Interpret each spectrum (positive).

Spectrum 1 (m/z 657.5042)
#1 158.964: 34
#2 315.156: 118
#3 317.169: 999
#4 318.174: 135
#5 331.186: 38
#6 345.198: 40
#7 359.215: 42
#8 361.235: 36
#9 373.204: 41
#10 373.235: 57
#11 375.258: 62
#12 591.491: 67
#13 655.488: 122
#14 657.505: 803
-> Best ion formula, uncertain: C39H70NaO6+. The call may need more than this one scan. (p = 0.53). It comes off at 584 s.
Fragment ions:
- 317.169: C17H26NaO4+
- 359.215: C20H32NaO4+
- 373.235: C21H34NaO4+
- 591.491: C35H68NaO5+ (C4H2O lost)
- 657.505: precursor

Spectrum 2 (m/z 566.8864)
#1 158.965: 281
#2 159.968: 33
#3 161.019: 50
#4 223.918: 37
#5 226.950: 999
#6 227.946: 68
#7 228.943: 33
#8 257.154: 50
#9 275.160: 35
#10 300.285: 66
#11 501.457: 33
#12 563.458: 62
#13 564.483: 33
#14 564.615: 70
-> Likely salt cluster ion: C8O8F12Na5+. (p = 0.53). It comes off at 584 s.

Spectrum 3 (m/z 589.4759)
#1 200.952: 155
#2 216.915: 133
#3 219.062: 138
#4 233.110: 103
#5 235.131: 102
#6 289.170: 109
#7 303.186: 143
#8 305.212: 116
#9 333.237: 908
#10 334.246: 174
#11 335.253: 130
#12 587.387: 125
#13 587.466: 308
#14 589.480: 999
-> C35H66NaO5+; most likely C35H66O5 as [M+Na]+. No structure assigned. This scan alone may not settle the call. (p = 0.87). It comes off at 586 s.
Fragment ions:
- 305.212: C19H29O3+
- 333.237: C19H34NaO3+
- 335.253: C19H36NaO3+
- 589.480: precursor

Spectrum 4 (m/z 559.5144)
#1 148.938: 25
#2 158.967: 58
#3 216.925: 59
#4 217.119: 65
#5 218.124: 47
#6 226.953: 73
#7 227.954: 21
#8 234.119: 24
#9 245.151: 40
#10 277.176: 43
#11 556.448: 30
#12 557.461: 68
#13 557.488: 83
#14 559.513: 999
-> Likely inorganic or metal-containing ion. This scan alone may not settle the call. (p = 0.78). It comes off at 589 s.

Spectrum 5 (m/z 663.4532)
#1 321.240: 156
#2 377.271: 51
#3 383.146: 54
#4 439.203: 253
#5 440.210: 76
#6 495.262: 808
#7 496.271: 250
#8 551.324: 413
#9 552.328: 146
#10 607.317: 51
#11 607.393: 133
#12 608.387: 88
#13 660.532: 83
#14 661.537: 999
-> Composition C42H64O4P+; not identified further. Class: Organic phosphoric acids and derivatives. (p = 0.97). It comes off at 592 s.
Fragment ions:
- 439.203: C26H32O4P+
- 495.262: C30H40O4P+ (C12H24 lost)
- 551.324: C34H48O4P+ (C8H16 lost)
- 607.393: C38H56O4P+ (C4H8 lost)

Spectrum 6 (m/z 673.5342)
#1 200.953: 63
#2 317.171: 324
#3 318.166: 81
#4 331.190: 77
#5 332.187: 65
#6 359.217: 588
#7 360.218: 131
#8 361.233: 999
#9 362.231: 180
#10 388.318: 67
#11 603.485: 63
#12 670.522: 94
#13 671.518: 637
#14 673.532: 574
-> Best ion formula, uncertain: C40H74NaO6+. This scan alone may not settle the call. (p = 0.69). It comes off at 597 s.
Fragment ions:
- 317.171: C17H26NaO4+
- 359.217: C20H32NaO4+
- 673.532: precursor

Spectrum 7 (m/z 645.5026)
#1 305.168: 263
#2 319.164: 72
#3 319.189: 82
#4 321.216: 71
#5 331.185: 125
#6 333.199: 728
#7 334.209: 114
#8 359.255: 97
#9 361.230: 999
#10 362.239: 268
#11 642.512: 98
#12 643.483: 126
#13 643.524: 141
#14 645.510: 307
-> Best ion formula, uncertain: C38H70NaO6+. Another ion of the same compound would help confirm this. Some main peaks are unassigned, so the spectrum may be mixed. It comes off at 603 s.

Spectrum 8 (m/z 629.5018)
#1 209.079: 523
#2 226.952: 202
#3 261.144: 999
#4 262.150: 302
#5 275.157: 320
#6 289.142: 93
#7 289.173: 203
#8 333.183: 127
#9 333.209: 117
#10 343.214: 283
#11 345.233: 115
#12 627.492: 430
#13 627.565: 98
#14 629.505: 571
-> Best ion formula, uncertain: C38H68NaO5+. The selected precursor is its M+2 isotope peak. (p = 0.60). It comes off at 605 s.

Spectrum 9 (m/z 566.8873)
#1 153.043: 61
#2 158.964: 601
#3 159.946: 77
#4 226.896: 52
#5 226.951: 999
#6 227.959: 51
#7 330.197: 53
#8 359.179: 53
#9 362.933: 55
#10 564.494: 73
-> Likely inorganic or metal-containing ion. (p = 0.80). It comes off at 613 s.

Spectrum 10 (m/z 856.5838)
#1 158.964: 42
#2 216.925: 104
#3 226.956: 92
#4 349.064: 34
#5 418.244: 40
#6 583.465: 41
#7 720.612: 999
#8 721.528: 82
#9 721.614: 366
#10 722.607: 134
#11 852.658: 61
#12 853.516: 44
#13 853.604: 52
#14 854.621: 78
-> Composition C48H84NNaO8P+; not identified further. This scan alone may not settle the call. It comes off at 614 s.

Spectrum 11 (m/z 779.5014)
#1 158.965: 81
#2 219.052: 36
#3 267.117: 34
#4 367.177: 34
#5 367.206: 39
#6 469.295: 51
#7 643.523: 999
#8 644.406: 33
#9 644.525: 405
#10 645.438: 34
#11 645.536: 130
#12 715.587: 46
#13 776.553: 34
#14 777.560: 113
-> Best ion formula, uncertain: C42H77KO8P+. Another ion of the same compound would help confirm this. (p = 0.66). It comes off at 622 s.
Fragment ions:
- 645.536: C41H74O3P+ (CH3KO5 lost)

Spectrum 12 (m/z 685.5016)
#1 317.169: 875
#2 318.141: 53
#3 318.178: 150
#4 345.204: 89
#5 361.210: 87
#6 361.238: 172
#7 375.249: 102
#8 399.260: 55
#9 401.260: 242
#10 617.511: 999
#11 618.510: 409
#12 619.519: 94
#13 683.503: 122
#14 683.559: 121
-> Likely siloxane background ion. This scan alone may not settle the call. (p = 0.93). It comes off at 623 s.

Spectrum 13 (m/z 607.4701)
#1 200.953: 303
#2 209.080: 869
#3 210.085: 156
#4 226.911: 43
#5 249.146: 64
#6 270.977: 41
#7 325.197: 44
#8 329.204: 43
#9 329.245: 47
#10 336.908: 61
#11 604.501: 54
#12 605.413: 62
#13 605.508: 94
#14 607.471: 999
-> Best ion formula, uncertain: C40H63O4+. This scan alone may not settle the call. (p = 0.75). It comes off at 628 s.
Fragment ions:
- 209.080: C11H13O4+
- 249.146: C15H21O3+
- 325.197: C25H25+
- 329.245: C22H33O2+
- 607.471: precursor

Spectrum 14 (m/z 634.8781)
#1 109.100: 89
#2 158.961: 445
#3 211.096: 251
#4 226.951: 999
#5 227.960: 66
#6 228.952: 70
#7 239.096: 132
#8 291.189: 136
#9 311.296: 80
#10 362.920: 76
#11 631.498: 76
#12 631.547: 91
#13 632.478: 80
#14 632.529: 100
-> Likely inorganic or metal-containing ion. This scan alone may not settle the call. (p = 0.78). It comes off at 632 s.

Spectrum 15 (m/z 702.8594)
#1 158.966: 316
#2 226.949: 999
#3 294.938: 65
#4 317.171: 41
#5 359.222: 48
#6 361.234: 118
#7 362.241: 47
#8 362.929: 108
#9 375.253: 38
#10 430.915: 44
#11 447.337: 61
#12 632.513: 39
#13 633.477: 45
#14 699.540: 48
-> Likely salt cluster ion: C7H14O21P2Na9+. This scan alone may not settle the call. (p = 0.80). It comes off at 640 s.

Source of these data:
Source given for the study: animalia
Mass spectrometer: maXis
Preparation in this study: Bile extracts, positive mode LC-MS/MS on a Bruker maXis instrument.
Method: positive mode LC-MS/MS, maXis
Material: bile
Study: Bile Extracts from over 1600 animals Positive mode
